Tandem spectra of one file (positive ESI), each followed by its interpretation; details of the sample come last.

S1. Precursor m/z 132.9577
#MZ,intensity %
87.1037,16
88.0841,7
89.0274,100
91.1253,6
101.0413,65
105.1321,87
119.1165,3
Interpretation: Likely inorganic or metal-containing ion. This scan alone may not settle the call. Estimated probability 0.64. Retention 10.4 min.

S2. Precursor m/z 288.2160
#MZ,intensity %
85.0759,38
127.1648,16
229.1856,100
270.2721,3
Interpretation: Ion formula probably C15H30NO4+. This scan alone may not settle the call. Some main peaks are unassigned, so the spectrum may be mixed. Retention 10.4 min.

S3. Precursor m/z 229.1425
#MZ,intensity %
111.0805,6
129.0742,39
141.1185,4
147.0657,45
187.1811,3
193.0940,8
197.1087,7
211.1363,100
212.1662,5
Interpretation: Ion formula probably C12H21O4+. This scan alone may not settle the call. Some main peaks are unassigned, so the spectrum may be mixed. Retention 10.4 min.

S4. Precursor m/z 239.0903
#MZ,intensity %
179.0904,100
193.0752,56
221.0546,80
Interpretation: Ion formula probably C12H15O5+. This scan alone may not settle the call. Some main peaks are unassigned, so the spectrum may be mixed. Retention 10.4 min.

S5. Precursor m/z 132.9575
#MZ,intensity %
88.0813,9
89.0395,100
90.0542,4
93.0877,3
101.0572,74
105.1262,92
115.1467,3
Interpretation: Likely inorganic or metal-containing ion. This scan alone may not settle the call. Estimated probability 0.64. Retention 10.4 min.

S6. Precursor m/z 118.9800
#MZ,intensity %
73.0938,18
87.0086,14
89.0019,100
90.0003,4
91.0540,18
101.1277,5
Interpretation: Likely inorganic or metal-containing ion. This scan alone may not settle the call. Estimated probability 0.78. Retention 10.4 min.

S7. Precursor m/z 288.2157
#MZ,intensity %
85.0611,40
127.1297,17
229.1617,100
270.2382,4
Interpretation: Ion formula probably C15H30NO4+. This scan alone may not settle the call. Some main peaks are unassigned, so the spectrum may be mixed. Retention 10.4 min.

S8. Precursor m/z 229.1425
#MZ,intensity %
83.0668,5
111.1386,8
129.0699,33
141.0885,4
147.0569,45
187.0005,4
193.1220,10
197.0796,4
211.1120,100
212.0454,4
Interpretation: Ion formula C12H21O4+; adduct and structure open. This scan alone may not settle the call. Some main peaks are unassigned, so the spectrum may be mixed. Retention 10.4 min.

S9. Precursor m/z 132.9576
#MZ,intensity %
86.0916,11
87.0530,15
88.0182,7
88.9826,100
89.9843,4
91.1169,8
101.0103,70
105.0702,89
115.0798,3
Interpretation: Likely inorganic or metal-containing ion. This scan alone may not settle the call. Estimated probability 0.74. Retention 10.4 min.

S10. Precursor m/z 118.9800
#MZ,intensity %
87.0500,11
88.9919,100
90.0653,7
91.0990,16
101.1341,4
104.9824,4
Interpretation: Likely inorganic or metal-containing ion. This scan alone may not settle the call. Estimated probability 0.78. Retention 10.4 min.

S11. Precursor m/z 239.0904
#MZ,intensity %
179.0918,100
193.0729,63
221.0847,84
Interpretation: Ion formula probably C12H15O5+. This scan alone may not settle the call. Some main peaks are unassigned, so the spectrum may be mixed. Retention 10.4 min.

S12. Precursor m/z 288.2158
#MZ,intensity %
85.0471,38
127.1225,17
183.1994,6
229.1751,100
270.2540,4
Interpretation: Ion formula probably C15H30NO4+. This scan alone may not settle the call. Some main peaks are unassigned, so the spectrum may be mixed. Retention 10.4 min.

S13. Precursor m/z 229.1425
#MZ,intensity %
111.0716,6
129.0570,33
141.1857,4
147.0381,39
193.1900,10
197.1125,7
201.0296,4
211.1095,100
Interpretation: Ion formula probably C12H21O4+. This scan alone may not settle the call. Some main peaks are unassigned, so the spectrum may be mixed. Retention 10.4 min.

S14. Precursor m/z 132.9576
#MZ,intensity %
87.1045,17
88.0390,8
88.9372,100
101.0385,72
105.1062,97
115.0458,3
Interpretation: Likely inorganic or metal-containing ion. This scan alone may not settle the call. Estimated probability 0.69. Retention 10.4 min.

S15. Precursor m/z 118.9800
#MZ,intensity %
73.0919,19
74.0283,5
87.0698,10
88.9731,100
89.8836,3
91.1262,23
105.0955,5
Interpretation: Likely inorganic or metal-containing ion. This scan alone may not settle the call. Estimated probability 0.78. Retention 10.4 min.

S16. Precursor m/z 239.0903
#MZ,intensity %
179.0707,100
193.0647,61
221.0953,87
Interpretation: Ion formula probably C12H15O5+. This scan alone may not settle the call. Some main peaks are unassigned, so the spectrum may be mixed. Retention 10.4 min.

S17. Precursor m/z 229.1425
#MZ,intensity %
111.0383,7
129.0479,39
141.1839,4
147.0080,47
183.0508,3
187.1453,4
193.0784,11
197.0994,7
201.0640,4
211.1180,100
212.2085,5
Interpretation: Ion formula probably C12H21O4+. This scan alone may not settle the call. Some main peaks are unassigned, so the spectrum may be mixed. Retention 10.4 min.

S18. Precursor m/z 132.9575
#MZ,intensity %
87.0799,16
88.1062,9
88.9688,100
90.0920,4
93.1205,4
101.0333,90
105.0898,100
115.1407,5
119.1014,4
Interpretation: Likely inorganic or metal-containing ion. This scan alone may not settle the call. Estimated probability 0.64. Retention 10.4 min.

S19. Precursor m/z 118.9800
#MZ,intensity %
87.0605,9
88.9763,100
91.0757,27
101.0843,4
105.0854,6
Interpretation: Likely inorganic or metal-containing ion. This scan alone may not settle the call. Estimated probability 0.78. Retention 10.4 min.

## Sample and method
Organism or sample type: Homo sapiens
MS platform: LTQ Orbitrap Velos (Thermo Scientific)
Preparation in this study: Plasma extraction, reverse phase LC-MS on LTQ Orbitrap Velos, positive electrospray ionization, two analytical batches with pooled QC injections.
Material: maternal plasma
Title: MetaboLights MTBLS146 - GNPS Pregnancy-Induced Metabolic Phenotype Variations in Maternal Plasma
Tags: Homo sapiens
Accession: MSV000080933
